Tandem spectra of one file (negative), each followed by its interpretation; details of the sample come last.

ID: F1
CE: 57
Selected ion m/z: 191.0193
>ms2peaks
54.9469 4
85.0286 22 (C4H5O2-)
87.0079 42 (C3H3O3-)
87.9244 16
92.9952 5
102.9479 73
107.0112 5
111.0080 100 (C5H3O3-)
121.0738 4
146.9377 30
191.0196 19 (C6H7O7- precursor)
Interpretation: Likely Citric acid, O=C(O)CC(O)(CC(=O)O)C(=O)O (C6H8O7, [M-H]-). Class: Carboxylic acids and derivatives. tR 1.4 min.
Structure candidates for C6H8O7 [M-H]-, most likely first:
- Citric acid, O=C(O)CC(O)(CC(=O)O)C(=O)O 0.87
- something else 0.13

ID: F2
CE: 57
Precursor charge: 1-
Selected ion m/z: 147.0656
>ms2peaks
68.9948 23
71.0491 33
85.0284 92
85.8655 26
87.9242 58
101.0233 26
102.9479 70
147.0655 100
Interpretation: Best ion formula, uncertain: C6H11O4-. tR 1.4 min.

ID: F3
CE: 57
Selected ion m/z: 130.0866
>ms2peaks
88.0395 100 (C3H6NO2-)
130.0866 24 (C6H12NO2- precursor)
Interpretation: Composition C6H12NO2-; not identified further. This scan alone may not settle the call. The spectrum may be mixed. tR 1.4 min.

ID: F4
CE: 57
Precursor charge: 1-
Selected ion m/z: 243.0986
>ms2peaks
74.0610 18 (C3H8NO-)
85.8846 18
96.9908 16
128.0708 95 (C6H10NO2-)
156.1028 42 (C8H14NO2-)
199.1089 100 (C9H15N2O3-)
203.0125 18
243.0987 28 (C10H15N2O5- precursor)
Interpretation: Best ion formula, uncertain: C10H15N2O5-. Class: Carboxylic acids and derivatives. tR 1.4 min.

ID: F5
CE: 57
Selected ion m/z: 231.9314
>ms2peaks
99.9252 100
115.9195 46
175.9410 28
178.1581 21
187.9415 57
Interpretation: Reads as inorganic or metal-containing ion. tR 1.4 min.

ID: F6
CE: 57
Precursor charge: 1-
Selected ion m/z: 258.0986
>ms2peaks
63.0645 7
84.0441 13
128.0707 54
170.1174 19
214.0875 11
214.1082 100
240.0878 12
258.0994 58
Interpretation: Precursor loses H2O to 240.0878, CO2 to 214.1082. Tentative formulas, best first: C11H16NO6- 0.87. The first would be C11H17NO6 as [M-H]-. Assuming C11H16NO6-: fragment formulas: 240.0878 C11H14NO5-, 214.1082 C10H16NO4-, 170.1174 C9H16NO2-, 128.0707 C6H10NO2-, 84.0441 C4H6NO-. tR 1.4 min.

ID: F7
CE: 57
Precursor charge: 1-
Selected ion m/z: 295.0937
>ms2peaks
78.9176 26
99.0193 21 (C3H3N2O2-)
108.8979 17
113.0348 50 (C4H5N2O2-)
119.0494 43 (C8H7O-)
219.0776 100 (C11H11N2O3-)
227.1048 29
249.0871 76 (C12H13N2O4-)
Interpretation: Best ion formula, uncertain: C13H15N2O6-. tR 1.4 min.

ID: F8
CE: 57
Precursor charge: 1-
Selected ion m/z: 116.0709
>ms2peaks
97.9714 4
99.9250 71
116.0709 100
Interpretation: Composition C5H10NO2-; not identified further. This scan alone may not settle the call. tR 1.4 min.

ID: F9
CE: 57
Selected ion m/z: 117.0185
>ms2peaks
73.0286 100 (C3H5O2-)
90.0272 3
99.0076 6 (C4H3O3-)
99.9249 58
100.9251 4
117.0184 16 (C4H5O4- precursor)
Interpretation: Likely Succinic acid, O=C(O)CCC(=O)O (C4H6O4, [M-H]-). tR 1.4 min.
Structure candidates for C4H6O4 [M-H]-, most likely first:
- Succinic acid, O=C(O)CCC(=O)O 0.75
- something else 0.25

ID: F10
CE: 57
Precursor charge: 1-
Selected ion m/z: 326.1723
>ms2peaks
98.0736 8
116.0708 54 (C5H10NO2-)
175.9755 9
219.1908 11
247.8969 9
310.0869 9
318.0401 10
326.1723 100 (C15H24N3O5- precursor)
Interpretation: Likely formula C15H25N3O5 ([M-H]-, ion C15H24N3O5-). This scan alone may not settle the call. tR 1.4 min.
Structure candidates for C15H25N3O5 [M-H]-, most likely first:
- CC(C)C(NC(=O)C(NC(=O)C1CCC(=O)N1)C(C)C)C(=O)O (in silico) 0.17
- something else 0.83

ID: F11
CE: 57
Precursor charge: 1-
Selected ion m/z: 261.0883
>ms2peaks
55.0206 3
70.0289 39 (C3H4NO-)
98.0238 15 (C4H4NO2-)
125.0348 5 (C5H5N2O2-)
126.0425 7
146.0603 50 (C9H8NO-)
217.0980 28 (C12H13N2O2-)
240.8102 4
261.0882 100 (C13H13N2O4- precursor)
Interpretation: [M-H]- of C13H14N2O4; a weak lead is O=C(O)CC1NC(=O)C(Cc2ccccc2)NC1=O or something close to it. Class: Carboxylic acids and derivatives. tR 1.4 min.
Structure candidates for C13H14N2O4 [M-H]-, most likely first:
- O=C(O)CC1NC(=O)C(Cc2ccccc2)NC1=O 0.67
- 6-amino-3-benzyl-1,4-oxazocane-2,5,8-trione, NC1CC(=O)OC(=O)C(Cc2ccccc2)NC1=O 0.05
- something else 0.28

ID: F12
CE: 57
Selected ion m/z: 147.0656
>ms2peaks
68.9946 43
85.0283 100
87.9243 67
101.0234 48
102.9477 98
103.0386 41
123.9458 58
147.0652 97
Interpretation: Composition C6H11O4-; not identified further. This scan alone may not settle the call. tR 1.4 min.

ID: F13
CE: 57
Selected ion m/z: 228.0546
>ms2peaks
79.9563 9
87.0078 9 (C3H3O3-)
96.9595 31 (HO4S-)
99.9250 9
127.0148 5
150.0552 11
168.0332 100 (C4H10NO4S-)
184.0432 15
184.1164 22
Interpretation: Likely formula C4H11NO4S ([M+CH3COO]-, ion C6H14NO6S-). Class: Organic sulfuric acids and derivatives. tR 1.5 min.
Structure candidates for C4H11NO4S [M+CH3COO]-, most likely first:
- [2-(dimethylamino)ethoxy]sulfonic acid, CN(C)CCOS(=O)(=O)O 0.10
- (2-amino-2-methylpropyl) hydrogen sulfate, CC(C)(N)COS(=O)(=O)O 0.04
- 2-(ethylamino)ethyl hydrogen sulfate, CCNCCOS(=O)(=O)O 0.03
- something else 0.83

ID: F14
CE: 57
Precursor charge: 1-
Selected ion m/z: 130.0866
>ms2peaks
88.0395 80 (C3H6NO2-)
110.9822 7
130.0867 100 (C6H12NO2- precursor)
Interpretation: Composition C6H12NO2-; not identified further. This scan alone may not settle the call. tR 1.5 min.

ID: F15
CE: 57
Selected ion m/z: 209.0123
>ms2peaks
79.9562 3
80.9643 100 (HO3S-)
92.9947 4
104.9948 4
125.0015 4
144.8969 3
145.0069 3
163.0590 3
188.9958 4
209.0123 24 (C6H9O6S- precursor)
Interpretation: Composition C6H9O6S-; not identified further. This scan alone may not settle the call. tR 1.5 min.
Structure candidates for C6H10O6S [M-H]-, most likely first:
- 1-methoxy-1,4-dioxopentane-3-sulfonic acid, COC(=O)CC(C(C)=O)S(=O)(=O)O 0.11
- 1-methoxy-1,4-dioxopentane-2-sulfonic acid, COC(=O)C(CC(C)=O)S(=O)(=O)O 0.04
- 2-hydroxy-3-(3-hydroxyprop-1-ynoxy)propane-1-sulfonic acid, O=S(=O)(O)CC(O)COC#CCO 0.03
- something else 0.82

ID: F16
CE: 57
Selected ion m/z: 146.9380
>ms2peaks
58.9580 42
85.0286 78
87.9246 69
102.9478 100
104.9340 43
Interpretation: Reads as inorganic or metal-containing ion. The spectrum may be mixed. tR 1.5 min.

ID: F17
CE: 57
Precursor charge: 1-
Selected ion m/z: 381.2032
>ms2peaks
56.9788 41
71.0127 34 (C3H3O2-)
84.0918 35
146.0805 39 (C6H12NO3-)
153.0823 36
176.0350 48 (C9H6NO3-)
209.8770 39
335.1977 100 (C18H27N2O4-)
Interpretation: Best ion formula, uncertain: C19H29N2O6-. tR 1.5 min.

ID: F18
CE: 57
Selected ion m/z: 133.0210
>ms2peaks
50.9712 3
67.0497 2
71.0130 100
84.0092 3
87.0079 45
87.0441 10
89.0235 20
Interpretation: No confident match or formula. The spectrum may be mixed. tR 1.5 min.

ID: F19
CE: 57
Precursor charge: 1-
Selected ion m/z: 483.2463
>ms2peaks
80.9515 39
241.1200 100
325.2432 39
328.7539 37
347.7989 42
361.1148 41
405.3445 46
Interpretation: Best ion formula, uncertain: C22H35N4O8-. This scan alone may not settle the call. Much of the strong signal is not assigned to this ion. tR 1.5 min.

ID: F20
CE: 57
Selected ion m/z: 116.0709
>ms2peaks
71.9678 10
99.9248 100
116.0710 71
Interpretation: Composition C5H10NO2-; not identified further. This scan alone may not settle the call. tR 1.5 min.

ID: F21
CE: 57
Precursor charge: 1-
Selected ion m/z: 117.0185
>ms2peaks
69.0999 5
73.0286 100 (C3H5O2-)
84.0099 6
85.0387 6
99.0078 12 (C4H3O3-)
99.9249 75
117.0185 25 (C4H5O4- precursor)
Interpretation: Likely Succinic acid, O=C(O)CCC(=O)O (C4H6O4, [M-H]-). tR 1.5 min.
Structure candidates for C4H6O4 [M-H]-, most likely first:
- Succinic acid, O=C(O)CCC(=O)O 0.75
- something else 0.25

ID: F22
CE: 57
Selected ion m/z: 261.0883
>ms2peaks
70.0289 49 (C3H4NO-)
101.9409 18
146.0601 59 (C9H8NO-)
217.0983 51 (C12H13N2O2-)
261.0890 100 (C13H13N2O4- precursor)
Interpretation: [M-H]- of C13H14N2O4; a weak lead is O=C(O)CC1NC(=O)C(Cc2ccccc2)NC1=O or something close to it. tR 1.5 min.
Structure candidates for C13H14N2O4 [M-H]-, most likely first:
- O=C(O)CC1NC(=O)C(Cc2ccccc2)NC1=O 0.64
- 6-amino-3-benzyl-1,4-oxazocane-2,5,8-trione, NC1CC(=O)OC(=O)C(Cc2ccccc2)NC1=O 0.05
- something else 0.31

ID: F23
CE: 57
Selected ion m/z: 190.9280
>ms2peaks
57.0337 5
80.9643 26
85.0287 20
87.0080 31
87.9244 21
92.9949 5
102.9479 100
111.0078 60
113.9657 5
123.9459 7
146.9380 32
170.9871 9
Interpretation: Reads as inorganic or metal-containing ion. The spectrum may be mixed. tR 1.5 min.

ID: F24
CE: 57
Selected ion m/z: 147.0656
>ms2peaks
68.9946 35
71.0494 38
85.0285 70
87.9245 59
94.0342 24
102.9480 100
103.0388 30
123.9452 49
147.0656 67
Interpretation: Composition C6H11O4-; not identified further. This scan alone may not settle the call. Much of the strong signal is not assigned to this ion. The spectrum may be mixed. tR 1.5 min.

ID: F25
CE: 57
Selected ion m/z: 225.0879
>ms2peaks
57.0038 7
59.0129 9 (C2H3O2-)
65.9557 9
92.9947 11
104.9258 9
112.0388 10 (C5H6NO2-)
140.0053 10
150.1422 9
165.0665 13 (C8H9N2O2-)
167.0459 9 (C7H7N2O3-)
181.0969 21 (C9H13N2O2-)
225.0878 100 (C10H13N2O4- precursor)
Interpretation: Best ion formula, uncertain: C10H13N2O4-. tR 1.6 min.

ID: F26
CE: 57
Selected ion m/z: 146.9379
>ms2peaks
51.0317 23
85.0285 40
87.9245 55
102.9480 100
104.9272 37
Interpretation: Reads as inorganic or metal-containing ion. The spectrum may be mixed. tR 1.6 min.

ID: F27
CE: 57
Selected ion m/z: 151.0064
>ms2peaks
53.0018 2
79.9564 5
80.9643 100 (HO3S-)
104.9360 3
151.0065 8 (C4H7O4S- precursor)
Interpretation: Likely formula C4H8O4S ([M-H]-, ion C4H7O4S-). This scan alone may not settle the call. tR 1.6 min.
Structure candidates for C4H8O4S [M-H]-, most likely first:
- 3-oxobutane-1-sulfonic acid, CC(=O)CCS(=O)(=O)O 0.08
- C=C(CO)CS(=O)(=O)O (in silico) 0.06
- something else 0.86

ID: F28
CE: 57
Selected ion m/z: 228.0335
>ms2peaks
58.9949 7 (C2H3S-)
79.9565 11
96.9594 48 (HO4S-)
99.0276 7 (C5H7S-)
99.9246 12
122.0610 12 (C7H8NO-)
126.0544 7 (C6H8NO2-)
138.0553 11 (C7H8NO2-)
150.0552 49 (C8H8NO2-)
156.0483 31 (C7H10NOS-)
168.0329 100
184.0430 58 (C8H10NO2S-)
228.0333 17 (C9H10NO4S- precursor)
Interpretation: Likely formula C9H11NO4S ([M-H]-, ion C9H10NO4S-). The spectrum may be mixed. tR 1.6 min.

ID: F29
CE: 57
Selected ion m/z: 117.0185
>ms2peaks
73.0285 100 (C3H5O2-)
99.9249 79
117.0184 19 (C4H5O4- precursor)
Interpretation: Likely Succinic acid, O=C(O)CCC(=O)O (C4H6O4, [M-H]-). tR 1.6 min.
Structure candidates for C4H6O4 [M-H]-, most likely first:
- Succinic acid, O=C(O)CCC(=O)O 0.75
- something else 0.25

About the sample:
Instrument: Thermo Q Exactive HF hybrid Orbitrap
Preparation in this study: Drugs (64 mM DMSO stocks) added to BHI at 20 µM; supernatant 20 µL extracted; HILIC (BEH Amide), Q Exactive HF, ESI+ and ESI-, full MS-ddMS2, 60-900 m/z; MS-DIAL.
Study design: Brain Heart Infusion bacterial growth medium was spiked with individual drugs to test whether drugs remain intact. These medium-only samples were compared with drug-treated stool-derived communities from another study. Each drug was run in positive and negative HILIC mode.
This injection: treatment: Acebutololhydrochloride; dose: 20 µM; run type: medium control; medium: Brain Heart Infusion; material: bacterial growth medium
Study: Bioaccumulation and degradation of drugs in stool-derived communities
